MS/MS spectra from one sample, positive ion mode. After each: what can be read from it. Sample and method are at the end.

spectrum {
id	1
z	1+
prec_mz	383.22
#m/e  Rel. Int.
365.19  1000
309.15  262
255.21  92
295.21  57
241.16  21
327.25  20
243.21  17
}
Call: Tentative composition C24H31O4+. This spectrum alone may not be enough to confirm it. RT = 41.4 min Collision energy 35.

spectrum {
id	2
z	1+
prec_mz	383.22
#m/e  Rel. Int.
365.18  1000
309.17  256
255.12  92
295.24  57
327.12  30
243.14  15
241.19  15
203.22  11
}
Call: Tentative composition C24H31O4+. This spectrum alone may not be enough to confirm it. RT = 41.5 min Collision energy 35.

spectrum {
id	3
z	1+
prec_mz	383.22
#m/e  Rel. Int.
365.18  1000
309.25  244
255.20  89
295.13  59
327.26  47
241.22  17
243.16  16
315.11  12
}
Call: Tentative composition C24H31O4+. This spectrum alone may not be enough to confirm it. RT = 41.5 min Collision energy 35.

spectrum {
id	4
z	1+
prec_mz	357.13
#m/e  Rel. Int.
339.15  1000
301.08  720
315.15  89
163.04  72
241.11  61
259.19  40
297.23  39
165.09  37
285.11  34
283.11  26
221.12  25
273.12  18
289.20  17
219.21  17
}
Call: Tentative composition C20H21O6+. This spectrum alone may not be enough to confirm it. The spectrum may be mixed. RT = 41.6 min Collision energy 35.

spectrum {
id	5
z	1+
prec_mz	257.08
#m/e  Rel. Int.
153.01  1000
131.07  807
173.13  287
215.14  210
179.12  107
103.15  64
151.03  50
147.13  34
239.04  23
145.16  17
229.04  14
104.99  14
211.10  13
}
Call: Tentative composition C15H13O4+. This spectrum alone may not be enough to confirm it. RT = 42.7 min Collision energy 35.

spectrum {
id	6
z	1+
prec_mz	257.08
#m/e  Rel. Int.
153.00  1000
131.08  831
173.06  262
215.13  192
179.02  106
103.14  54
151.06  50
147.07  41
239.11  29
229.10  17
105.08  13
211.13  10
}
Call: Tentative composition C15H13O4+. This spectrum alone may not be enough to confirm it. RT = 42.9 min Collision energy 35.

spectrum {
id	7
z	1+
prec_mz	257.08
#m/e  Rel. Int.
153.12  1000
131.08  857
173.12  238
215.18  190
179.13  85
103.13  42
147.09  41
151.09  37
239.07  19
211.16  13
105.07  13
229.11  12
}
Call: Tentative composition C15H13O4+. This spectrum alone may not be enough to confirm it. RT = 42.9 min Collision energy 35.

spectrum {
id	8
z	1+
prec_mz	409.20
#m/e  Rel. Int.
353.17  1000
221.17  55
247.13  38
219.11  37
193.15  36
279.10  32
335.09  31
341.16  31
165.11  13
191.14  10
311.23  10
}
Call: Tentative composition C25H29O5+. This spectrum alone may not be enough to confirm it. RT = 46.4 min Collision energy 35.

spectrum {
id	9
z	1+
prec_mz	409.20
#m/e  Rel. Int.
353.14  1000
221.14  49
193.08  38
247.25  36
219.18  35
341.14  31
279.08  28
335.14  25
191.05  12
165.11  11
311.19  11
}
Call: Tentative composition C25H29O5+. This spectrum alone may not be enough to confirm it. RT = 46.5 min Collision energy 35.
Ranked candidates for C25H28O5 [M+H]+: Abyssinone V, CC(C)=CCc1cc(C2CC(=O)c3c(O)cc(O)cc3O2)cc(CC=C(C)C)c1O 0.26; CC(C)=CCc1cc(C2CC(=O)c3c(O)cc(O)cc3O2)cc2c1OC(C)(C)CC2 0.04; none of these 0.70

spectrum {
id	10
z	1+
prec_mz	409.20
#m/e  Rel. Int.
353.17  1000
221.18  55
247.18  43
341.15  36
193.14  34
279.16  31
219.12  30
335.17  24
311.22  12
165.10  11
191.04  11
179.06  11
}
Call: Tentative composition C25H29O5+. This spectrum alone may not be enough to confirm it. RT = 46.5 min Collision energy 35.

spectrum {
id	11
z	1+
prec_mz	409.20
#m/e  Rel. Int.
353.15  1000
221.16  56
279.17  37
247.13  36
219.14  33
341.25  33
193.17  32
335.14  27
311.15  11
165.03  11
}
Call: Tentative composition C25H29O5+. This spectrum alone may not be enough to confirm it. RT = 46.5 min Collision energy 35.

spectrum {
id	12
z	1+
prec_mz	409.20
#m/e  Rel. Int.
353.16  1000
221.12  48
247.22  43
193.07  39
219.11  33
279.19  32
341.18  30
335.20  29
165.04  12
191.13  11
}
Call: Tentative composition C25H29O5+. This spectrum alone may not be enough to confirm it. RT = 46.6 min Collision energy 35.

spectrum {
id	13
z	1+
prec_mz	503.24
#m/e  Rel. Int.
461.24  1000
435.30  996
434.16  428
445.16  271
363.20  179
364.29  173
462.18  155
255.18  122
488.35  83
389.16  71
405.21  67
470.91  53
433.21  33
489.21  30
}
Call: Tentative composition C21H40N2NaO8S+. This spectrum alone may not be enough to confirm it. RT = 48.3 min Collision energy 35.
Ranked candidates for C21H40N2O8S [M+Na]+: C[N+](C)(C)CC(CC(=O)[O-])OC(=O)CCCCCCCCCCC(=O)NCCS(=O)(=O)O (in silico) 0.12; none of these 0.88

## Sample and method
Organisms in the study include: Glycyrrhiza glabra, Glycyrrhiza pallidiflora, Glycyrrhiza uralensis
Mass spectrometer: LTQ-FT (Thermo Fisher Scientific)
Sample: organism: Glycyrrhiza glabra; isolate: KDRI2022_SE34_GG0001; tissue: leaf
Data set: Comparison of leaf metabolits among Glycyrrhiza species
